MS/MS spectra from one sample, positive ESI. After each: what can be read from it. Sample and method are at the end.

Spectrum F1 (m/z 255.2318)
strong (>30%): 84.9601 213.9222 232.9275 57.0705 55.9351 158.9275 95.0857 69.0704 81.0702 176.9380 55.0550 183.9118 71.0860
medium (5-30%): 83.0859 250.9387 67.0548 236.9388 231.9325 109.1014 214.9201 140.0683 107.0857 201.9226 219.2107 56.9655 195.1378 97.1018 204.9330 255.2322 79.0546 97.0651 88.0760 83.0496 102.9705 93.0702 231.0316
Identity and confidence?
Neutral losses: 2 H2O to 219.2107. Ion formula C16H31O2+; adduct and structure open. Much of the strong signal is not assigned to this ion. tR 401 s.

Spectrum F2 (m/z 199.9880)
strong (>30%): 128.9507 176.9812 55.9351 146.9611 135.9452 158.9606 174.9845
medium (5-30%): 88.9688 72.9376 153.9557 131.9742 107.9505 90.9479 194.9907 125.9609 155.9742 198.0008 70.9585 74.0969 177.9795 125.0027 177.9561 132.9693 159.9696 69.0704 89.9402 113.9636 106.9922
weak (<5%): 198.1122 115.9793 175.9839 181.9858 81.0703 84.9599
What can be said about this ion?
Reads as inorganic or metal-containing ion. Confidence 0.80. tR 399 s.

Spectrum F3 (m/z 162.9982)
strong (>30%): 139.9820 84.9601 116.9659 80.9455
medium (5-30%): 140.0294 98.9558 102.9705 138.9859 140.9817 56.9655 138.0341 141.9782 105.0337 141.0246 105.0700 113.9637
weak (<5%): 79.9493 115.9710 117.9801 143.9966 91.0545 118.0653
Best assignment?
Reads as inorganic or metal-containing ion. Confidence 0.80. tR 403 s.

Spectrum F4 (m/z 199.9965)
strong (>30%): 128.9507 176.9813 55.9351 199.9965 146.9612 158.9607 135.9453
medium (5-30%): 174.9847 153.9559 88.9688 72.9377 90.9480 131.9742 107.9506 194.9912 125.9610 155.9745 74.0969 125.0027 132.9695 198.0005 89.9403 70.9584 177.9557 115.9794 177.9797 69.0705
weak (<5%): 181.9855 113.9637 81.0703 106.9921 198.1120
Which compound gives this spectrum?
Reads as inorganic or metal-containing ion. Confidence 0.80. tR 399 s.

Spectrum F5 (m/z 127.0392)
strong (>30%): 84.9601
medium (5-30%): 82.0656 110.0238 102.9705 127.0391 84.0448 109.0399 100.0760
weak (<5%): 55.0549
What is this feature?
Best ion formula, uncertain: C6H7O3+. This scan alone may not settle the call. Much of the strong signal is not assigned to this ion. tR 399 s.

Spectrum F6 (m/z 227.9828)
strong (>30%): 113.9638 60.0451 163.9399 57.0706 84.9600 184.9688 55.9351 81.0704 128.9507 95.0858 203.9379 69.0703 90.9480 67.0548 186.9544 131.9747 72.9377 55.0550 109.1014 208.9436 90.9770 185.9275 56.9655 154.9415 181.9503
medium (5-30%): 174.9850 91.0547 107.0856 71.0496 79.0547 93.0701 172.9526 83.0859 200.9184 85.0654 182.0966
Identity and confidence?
Reads as inorganic or metal-containing ion. This scan alone may not settle the call. Confidence 0.78. tR 398 s.

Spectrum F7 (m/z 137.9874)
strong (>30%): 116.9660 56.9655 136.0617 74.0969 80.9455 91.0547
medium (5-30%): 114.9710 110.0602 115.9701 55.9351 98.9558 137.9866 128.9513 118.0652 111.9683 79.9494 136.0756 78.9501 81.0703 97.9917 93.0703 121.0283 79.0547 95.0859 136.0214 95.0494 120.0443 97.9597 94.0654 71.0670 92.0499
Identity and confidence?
Reads as inorganic or metal-containing ion. This scan alone may not settle the call. Confidence 0.78. tR 399 s.

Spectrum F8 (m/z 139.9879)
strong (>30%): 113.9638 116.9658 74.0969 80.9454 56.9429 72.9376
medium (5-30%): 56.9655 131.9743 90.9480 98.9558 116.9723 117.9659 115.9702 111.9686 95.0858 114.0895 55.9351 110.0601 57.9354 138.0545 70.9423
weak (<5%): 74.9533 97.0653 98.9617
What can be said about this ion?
Reads as inorganic or metal-containing ion. Confidence 0.80. tR 396 s.

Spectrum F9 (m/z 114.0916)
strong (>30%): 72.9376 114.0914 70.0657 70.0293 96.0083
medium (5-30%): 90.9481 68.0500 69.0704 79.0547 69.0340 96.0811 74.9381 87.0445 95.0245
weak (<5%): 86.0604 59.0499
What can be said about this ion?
Neutral losses: CH3NO to 69.0704, C2H6O to 68.0500. Main product ions: 70.0657 C4H8N+, 70.0293 C3H4NO+, 69.0704 C5H9+, 68.0500 C4H6N+. C6H12NO+; most likely C6H11NO as [M+H]+. No structure assigned. Confidence 0.81. tR 397 s.
Ranked candidates: Caprolactam, OC1=NCCCCC1 as [M+H]+, p=13% | Aminocaproic acid, NCCCCCC(=O)O as [M+H-H2O]+, p=4% | not listed, p=83%

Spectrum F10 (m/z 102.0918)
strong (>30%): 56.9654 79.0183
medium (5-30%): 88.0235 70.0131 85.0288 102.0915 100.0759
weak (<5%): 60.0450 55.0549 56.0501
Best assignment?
Best ion formula, uncertain: C5H12NO+. Much of the strong signal is not assigned to this ion. tR 400 s.

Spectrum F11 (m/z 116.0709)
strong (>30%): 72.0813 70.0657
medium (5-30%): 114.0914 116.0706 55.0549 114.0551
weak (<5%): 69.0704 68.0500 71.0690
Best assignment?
Neutral losses: CO2 to 72.0813, CH2O2 to 70.0657. Tentatively Proline, O=C(O)C1CCCN1 (C5H9NO2, [M+H]+). Class: Carboxylic acids and derivatives. Confidence 0.68. tR 397 s.
Ranked candidates for C5H9NO2 [M+H]+: Proline, O=C(O)C1CCCN1, p=68% | 2-imino-3-methylbutanoic acid, CC(C)C(=N)C(=O)O, p=4% | 2-(prop-1-enylamino)acetic acid, CC=CNCC(=O)O, p=3% | not listed, p=25%

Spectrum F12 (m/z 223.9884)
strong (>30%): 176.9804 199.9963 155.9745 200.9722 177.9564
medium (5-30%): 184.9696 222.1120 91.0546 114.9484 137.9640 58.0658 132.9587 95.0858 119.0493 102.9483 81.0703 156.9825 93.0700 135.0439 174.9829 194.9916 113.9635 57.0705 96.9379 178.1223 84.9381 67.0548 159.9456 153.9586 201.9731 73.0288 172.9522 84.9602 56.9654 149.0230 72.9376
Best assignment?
Reads as inorganic or metal-containing ion. This scan alone may not settle the call. Confidence 0.78. tR 402 s.

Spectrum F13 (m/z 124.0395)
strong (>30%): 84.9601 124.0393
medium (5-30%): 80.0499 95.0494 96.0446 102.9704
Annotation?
Neutral losses: CO to 96.0446, CO2 to 80.0499. Fragment formulas: 96.0446 C5H6NO+, 80.0499 C5H6N+. Ion formula C6H6NO2+; adduct and structure open. tR 396 s.

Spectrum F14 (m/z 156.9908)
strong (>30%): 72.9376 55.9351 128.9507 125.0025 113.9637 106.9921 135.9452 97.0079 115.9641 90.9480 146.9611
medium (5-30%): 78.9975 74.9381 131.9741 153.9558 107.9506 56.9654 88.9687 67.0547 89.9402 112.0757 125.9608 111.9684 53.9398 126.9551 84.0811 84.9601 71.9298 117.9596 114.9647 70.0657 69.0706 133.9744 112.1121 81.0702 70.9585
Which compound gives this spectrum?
Reads as inorganic or metal-containing ion. Confidence 0.80. tR 402 s.

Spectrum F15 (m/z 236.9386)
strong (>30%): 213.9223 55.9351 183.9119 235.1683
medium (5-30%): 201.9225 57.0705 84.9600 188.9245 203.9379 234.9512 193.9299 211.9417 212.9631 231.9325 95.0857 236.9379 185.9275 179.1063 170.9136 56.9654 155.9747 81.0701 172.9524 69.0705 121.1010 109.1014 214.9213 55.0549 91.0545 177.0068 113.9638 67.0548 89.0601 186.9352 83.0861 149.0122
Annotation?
Reads as inorganic or metal-containing ion. Confidence 0.65. tR 400 s.

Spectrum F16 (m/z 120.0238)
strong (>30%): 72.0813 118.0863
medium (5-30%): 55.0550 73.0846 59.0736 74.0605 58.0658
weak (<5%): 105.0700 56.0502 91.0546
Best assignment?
Fragments with one fitting formula: 55.0550 C4H7+. tR 398 s.

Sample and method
Acquired on: Q Exactive Plus
Preparation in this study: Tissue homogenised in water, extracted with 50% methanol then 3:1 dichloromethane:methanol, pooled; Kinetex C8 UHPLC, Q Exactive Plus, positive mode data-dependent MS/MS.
Run type: pooled QC
Method: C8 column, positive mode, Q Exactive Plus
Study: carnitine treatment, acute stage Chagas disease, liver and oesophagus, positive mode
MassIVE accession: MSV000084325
